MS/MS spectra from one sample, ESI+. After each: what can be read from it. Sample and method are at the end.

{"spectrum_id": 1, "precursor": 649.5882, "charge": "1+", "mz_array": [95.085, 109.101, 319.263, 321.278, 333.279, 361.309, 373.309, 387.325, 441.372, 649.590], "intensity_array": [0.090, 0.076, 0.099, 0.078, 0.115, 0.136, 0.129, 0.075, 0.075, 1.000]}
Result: Tentatively the lipid CE 18:2 (C45H76O2, [M+H]+). Estimated probability 0.51. Elutes at 28.2 min.
Assigned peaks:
  95.085 C7H11+
  109.101 C8H13+
  319.263 C21H35O2+
  321.278 C21H37O2+
  333.279 C22H37O2+
  361.309 C24H41O2+
  373.309 C25H41O2+
  387.325 C26H43O2+
  441.372 C30H49O2+
  649.590 C45H77O2+ (precursor)

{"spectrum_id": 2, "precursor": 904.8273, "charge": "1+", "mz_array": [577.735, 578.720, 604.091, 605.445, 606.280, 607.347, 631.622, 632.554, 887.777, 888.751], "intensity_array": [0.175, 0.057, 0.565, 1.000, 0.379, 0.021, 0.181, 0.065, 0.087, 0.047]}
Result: Ion formula probably C57H110NO6+. Some main peaks are unassigned, so the spectrum may be mixed. Elutes at 28.3 min.

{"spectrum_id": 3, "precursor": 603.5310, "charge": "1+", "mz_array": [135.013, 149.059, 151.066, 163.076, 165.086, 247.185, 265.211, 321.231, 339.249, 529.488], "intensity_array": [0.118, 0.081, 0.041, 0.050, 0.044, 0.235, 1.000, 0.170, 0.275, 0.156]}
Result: Ion formula C39H71O4+; adduct and structure open. This scan alone may not settle the call. Some main peaks are unassigned, so the spectrum may be mixed. Elutes at 27.9 min.

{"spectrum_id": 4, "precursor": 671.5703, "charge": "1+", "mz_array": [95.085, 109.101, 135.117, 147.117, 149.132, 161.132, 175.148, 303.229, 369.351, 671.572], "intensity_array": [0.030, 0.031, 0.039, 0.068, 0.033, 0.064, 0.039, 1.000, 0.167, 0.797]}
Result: Tentatively the lipid CE 18:2 (C45H76O2, [M+Na]+). Estimated probability 0.58. Elutes at 28.1 min.
Assigned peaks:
  147.117 C11H15+
  161.132 C12H17+
  303.229 C18H32NaO2+
  369.351 C27H45+
  671.572 C45H76NaO2+ (precursor)

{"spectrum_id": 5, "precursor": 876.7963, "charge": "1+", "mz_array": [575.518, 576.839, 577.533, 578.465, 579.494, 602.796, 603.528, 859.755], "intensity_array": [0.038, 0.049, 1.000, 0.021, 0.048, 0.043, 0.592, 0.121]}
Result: Ion formula probably C55H106NO6+. This scan alone may not settle the call. Elutes at 28.2 min.

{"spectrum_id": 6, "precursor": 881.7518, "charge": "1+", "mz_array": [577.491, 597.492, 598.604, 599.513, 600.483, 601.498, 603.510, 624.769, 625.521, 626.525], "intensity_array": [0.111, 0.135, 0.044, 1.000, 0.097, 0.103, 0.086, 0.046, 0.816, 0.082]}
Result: Ion formula C55H102NaO6+; adduct and structure open. This scan alone may not settle the call. Elutes at 28.1 min.

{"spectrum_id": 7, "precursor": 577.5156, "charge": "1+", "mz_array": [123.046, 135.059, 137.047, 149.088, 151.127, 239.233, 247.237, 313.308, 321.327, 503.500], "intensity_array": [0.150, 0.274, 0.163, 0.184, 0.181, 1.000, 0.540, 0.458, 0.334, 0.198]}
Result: Ion formula C37H69O4+; adduct and structure open. This scan alone may not settle the call. Elutes at 27.9 min.

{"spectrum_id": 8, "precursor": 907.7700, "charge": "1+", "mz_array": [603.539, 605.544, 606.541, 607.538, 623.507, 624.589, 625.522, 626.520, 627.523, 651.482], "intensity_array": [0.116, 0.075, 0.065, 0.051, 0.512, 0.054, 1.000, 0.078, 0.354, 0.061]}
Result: Ion formula C59H103O6+; adduct and structure open. Elutes at 28.0 min.

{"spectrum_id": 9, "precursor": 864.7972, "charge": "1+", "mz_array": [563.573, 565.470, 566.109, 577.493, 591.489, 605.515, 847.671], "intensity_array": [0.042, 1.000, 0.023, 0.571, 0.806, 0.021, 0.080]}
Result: Ion formula C54H106NO6+; adduct and structure open. This scan alone may not settle the call. Some main peaks are unassigned, so the spectrum may be mixed. Elutes at 28.0 min.

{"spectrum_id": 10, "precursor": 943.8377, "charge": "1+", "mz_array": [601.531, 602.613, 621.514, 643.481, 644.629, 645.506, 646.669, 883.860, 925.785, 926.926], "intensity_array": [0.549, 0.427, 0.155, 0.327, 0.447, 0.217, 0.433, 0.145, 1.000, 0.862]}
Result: Ion formula probably C59H111N2O6+. This ion alone may not settle the call. Elutes at 28.1 min.

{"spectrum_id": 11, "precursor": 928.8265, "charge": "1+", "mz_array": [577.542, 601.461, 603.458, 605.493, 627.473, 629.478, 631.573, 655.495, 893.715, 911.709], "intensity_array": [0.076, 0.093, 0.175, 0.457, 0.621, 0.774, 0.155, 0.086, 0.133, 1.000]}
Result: Ion formula probably C59H110NO6+. Some main peaks are unassigned, so the spectrum may be mixed. Elutes at 28.0 min.

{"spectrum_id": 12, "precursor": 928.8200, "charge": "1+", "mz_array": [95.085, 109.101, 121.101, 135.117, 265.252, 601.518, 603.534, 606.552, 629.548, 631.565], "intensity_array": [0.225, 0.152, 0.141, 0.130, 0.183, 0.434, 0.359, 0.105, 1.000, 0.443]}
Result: Ion formula probably C59H108NO6+. Elutes at 27.9 min.

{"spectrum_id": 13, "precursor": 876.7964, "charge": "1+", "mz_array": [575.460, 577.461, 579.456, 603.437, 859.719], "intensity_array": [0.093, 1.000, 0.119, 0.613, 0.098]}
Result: Ion formula probably C55H106NO6+. Some main peaks are unassigned, so the spectrum may be mixed. Elutes at 28.1 min.

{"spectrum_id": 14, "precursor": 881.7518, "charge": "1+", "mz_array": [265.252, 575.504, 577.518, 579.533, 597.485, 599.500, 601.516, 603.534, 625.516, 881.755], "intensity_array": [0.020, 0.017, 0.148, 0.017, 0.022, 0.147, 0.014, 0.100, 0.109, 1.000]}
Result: C55H102NaO6+; most likely C55H102O6 as [M+Na]+. No structure assigned. Likely class: Glycerolipids. Estimated probability 0.85. Elutes at 28.1 min.
Assigned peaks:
  265.252 C18H33O+
  575.504 C37H67O4+
  577.518 C37H69O4+
  597.485 C37H66NaO4+
  603.534 C39H71O4+
  625.516 C39H70NaO4+
  881.755 C55H102NaO6+ (precursor)

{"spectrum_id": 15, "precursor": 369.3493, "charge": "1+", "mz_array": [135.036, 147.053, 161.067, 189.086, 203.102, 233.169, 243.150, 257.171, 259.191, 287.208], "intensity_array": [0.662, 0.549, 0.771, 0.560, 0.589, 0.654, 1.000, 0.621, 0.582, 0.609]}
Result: Ion formula C27H45+; adduct and structure open. This scan alone may not settle the call. Some main peaks are unassigned, so the spectrum may be mixed. Elutes at 28.1 min.

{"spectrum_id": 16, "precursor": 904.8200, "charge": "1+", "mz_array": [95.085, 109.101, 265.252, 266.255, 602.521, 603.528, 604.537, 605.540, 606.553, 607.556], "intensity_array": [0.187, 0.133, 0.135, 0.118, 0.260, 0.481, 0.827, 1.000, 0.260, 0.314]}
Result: Ion formula C57H108NO6+; adduct and structure open. What was isolated is the M+2 isotope of that ion. Elutes at 28.0 min.

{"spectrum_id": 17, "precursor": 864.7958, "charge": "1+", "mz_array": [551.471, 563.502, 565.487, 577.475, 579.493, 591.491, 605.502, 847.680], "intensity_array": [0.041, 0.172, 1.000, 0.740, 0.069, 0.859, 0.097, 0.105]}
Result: Ion formula C54H106NO6+; adduct and structure open. This scan alone may not settle the call. Some main peaks are unassigned, so the spectrum may be mixed. Elutes at 28.1 min.

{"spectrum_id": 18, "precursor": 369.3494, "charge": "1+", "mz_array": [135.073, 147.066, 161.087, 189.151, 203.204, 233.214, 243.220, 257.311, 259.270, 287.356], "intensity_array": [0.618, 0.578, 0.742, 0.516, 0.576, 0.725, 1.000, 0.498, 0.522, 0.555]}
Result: Ion formula C27H45+; adduct and structure open. This scan alone may not settle the call. Some main peaks are unassigned, so the spectrum may be mixed. Elutes at 28.4 min.

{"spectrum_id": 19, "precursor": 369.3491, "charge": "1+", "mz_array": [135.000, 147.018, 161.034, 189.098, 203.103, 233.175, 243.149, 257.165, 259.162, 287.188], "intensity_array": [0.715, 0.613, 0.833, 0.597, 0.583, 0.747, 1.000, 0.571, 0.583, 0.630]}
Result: Ion formula C27H45+; adduct and structure open. This scan alone may not settle the call. Some main peaks are unassigned, so the spectrum may be mixed. Elutes at 28.2 min.

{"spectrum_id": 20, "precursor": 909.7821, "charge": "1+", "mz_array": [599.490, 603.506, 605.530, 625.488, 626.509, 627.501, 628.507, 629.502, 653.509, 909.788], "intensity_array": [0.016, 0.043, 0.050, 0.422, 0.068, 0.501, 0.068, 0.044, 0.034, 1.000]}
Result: Ion formula C57H106NaO6+; adduct and structure open. This scan alone may not settle the call. Elutes at 28.5 min.

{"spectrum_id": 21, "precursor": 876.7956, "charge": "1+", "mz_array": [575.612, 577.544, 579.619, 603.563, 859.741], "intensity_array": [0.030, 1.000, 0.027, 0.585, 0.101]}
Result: Ion formula probably C55H106NO6+. Estimated probability 0.84. Elutes at 27.9 min.

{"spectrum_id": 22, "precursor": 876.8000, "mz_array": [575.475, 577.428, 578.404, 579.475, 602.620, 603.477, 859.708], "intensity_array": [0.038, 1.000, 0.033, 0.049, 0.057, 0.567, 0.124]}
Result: Ion formula probably C55H106NO6+. This scan alone may not settle the call. Some main peaks are unassigned, so the spectrum may be mixed. Elutes at 28.4 min.

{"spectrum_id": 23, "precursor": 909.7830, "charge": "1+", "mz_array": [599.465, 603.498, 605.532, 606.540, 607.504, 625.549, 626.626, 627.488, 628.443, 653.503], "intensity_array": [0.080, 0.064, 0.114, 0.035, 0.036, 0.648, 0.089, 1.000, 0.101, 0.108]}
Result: Ion formula C57H106NaO6+; adduct and structure open. This scan alone may not settle the call. Elutes at 28.3 min.

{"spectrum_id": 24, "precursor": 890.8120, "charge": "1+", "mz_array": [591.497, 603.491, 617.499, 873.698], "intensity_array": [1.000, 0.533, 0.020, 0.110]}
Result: Ion formula probably C56H108NO6+. Elutes at 28.0 min.
Assigned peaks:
  591.497 C37H67O5+

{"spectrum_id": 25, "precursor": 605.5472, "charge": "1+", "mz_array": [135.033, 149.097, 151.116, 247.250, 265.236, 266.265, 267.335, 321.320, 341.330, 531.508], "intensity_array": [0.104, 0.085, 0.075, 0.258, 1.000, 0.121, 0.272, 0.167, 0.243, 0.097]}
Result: Ion formula C39H73O4+; adduct and structure open. This scan alone may not settle the call. Some main peaks are unassigned, so the spectrum may be mixed. Elutes at 28.3 min.

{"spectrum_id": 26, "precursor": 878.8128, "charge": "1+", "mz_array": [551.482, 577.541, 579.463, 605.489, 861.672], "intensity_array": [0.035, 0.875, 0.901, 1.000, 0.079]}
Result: Ion formula C55H108NO6+; adduct and structure open. This scan alone may not settle the call. Some main peaks are unassigned, so the spectrum may be mixed. Elutes at 28.3 min.

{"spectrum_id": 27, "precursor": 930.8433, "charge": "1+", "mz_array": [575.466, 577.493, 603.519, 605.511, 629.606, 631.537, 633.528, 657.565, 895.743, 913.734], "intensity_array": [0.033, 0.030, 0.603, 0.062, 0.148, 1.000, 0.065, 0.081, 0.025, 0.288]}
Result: Ion formula C59H112NO6+; adduct and structure open. Some main peaks are unassigned, so the spectrum may be mixed. Elutes at 28.3 min.

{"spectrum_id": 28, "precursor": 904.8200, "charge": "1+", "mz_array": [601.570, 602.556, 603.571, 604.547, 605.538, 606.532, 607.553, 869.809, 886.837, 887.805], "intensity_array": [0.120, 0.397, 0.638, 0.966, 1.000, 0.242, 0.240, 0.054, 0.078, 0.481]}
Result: Ion formula probably C57H108NO6+. Likely class: Glycerolipids. What was isolated is the M+2 isotope of that ion. Estimated probability 0.88. Elutes at 28.0 min.

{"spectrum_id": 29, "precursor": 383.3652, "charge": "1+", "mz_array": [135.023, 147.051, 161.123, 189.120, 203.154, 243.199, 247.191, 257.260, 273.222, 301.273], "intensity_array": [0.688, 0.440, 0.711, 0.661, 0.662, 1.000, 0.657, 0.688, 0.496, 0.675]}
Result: Ion formula C28H47+; adduct and structure open. This scan alone may not settle the call. Some main peaks are unassigned, so the spectrum may be mixed. Elutes at 28.4 min.

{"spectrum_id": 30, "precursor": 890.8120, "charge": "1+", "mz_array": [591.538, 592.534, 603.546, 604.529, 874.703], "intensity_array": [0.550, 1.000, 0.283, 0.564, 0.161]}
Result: Ion formula C56H108NO6+; adduct and structure open. Elutes at 28.0 min.

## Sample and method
Organism or sample type: Homo sapiens
Instrument: LTQ Velos ETD
Method: LC-MS/MS lipidomics, positive mode
Material: blood plasma
Clinical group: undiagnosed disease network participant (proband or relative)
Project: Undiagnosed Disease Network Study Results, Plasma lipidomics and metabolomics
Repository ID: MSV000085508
